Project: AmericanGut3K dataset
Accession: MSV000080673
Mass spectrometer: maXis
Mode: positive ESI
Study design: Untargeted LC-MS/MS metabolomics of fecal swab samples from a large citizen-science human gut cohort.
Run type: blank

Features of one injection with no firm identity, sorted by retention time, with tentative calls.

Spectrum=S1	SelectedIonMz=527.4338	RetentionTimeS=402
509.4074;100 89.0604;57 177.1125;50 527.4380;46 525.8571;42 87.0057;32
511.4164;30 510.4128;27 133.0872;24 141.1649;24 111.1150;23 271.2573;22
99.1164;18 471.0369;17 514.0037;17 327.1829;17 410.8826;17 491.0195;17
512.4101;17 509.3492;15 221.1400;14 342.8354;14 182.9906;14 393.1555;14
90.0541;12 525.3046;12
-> Best ion formula, uncertain: C27H60NO8+. The selected precursor is its M+1 isotope peak.

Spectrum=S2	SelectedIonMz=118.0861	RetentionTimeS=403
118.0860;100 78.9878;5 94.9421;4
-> Best ion formula, uncertain: C5H12NO2+.

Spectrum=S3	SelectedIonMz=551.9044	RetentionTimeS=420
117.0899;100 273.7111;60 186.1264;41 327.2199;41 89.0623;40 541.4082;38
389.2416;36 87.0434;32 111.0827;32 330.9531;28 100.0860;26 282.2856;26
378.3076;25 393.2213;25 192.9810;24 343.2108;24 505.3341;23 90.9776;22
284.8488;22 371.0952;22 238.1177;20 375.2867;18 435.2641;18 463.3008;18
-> Low-mass fragments fit 100.0860 C4H10N3+, 87.0434 C4H7O2+.
